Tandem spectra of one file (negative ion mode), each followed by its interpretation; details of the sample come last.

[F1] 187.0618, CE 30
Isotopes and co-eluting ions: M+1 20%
99.0820|76 <C6H11O- (loss of C2O4)>,
125.0976|100,
129.0193|77 <C5H5O4- (loss of C3H6O)>,
143.0722|71 <C7H11O3- (loss of CO2)>
Best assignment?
C8H11O5-; most likely C8H12O5 as [M-H]-. No structure assigned. Confidence 0.78. Eluted at 8 s.
Candidates for C8H12O5 [M-H]-, with the chance of each: 2-Oxosuberate, O=C(O)CCCCCC(=O)C(=O)O: 20%; 2-oxo-4-propylpentanedioic acid, CCCC(CC(=O)C(=O)O)C(=O)O: 6%; not listed: 74%

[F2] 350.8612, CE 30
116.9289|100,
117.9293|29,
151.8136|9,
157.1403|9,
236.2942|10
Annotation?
Likely inorganic or metal-containing ion. Confidence 0.65. Eluted at 8 s.

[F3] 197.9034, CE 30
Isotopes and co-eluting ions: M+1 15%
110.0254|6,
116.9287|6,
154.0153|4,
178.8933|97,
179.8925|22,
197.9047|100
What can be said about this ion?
Likely inorganic or metal-containing ion. Confidence 0.80. Eluted at 9 s.

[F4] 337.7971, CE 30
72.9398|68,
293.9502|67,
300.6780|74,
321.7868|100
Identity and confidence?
Likely inorganic or metal-containing ion. Confidence 0.65. Eluted at 9 s.

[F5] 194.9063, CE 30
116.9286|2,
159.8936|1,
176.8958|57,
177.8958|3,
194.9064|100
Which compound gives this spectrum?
Likely inorganic or metal-containing ion. Confidence 0.80. Eluted at 9 s.

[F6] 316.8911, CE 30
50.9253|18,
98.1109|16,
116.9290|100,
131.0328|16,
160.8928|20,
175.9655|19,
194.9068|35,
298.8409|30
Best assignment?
Likely inorganic or metal-containing ion. Confidence 0.80. Eluted at 9 s.

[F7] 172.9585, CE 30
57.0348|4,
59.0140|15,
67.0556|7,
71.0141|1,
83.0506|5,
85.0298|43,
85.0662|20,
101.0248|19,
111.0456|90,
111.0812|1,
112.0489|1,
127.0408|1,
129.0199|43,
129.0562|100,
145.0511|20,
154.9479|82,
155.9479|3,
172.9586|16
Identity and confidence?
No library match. No formula scored well. Precursor loses H2O to 154.9479. The spectrum may be mixed. Eluted at 10 s.

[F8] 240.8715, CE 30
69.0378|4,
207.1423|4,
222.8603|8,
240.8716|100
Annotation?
Likely inorganic or metal-containing ion. This scan alone may not settle the call. Confidence 0.78. Eluted at 10 s.

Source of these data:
Organism: Acinetobacter johnsonii
Mass spectrometer: Thermo Orbitrap Exploris 120
Study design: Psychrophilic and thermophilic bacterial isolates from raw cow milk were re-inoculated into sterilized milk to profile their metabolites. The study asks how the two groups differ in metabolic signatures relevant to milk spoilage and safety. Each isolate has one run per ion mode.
Material: sterilized milk culture
Method: negative ion mode
Treatment: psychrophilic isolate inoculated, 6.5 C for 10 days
Group: psychrophile
Strain: isolate F22
Data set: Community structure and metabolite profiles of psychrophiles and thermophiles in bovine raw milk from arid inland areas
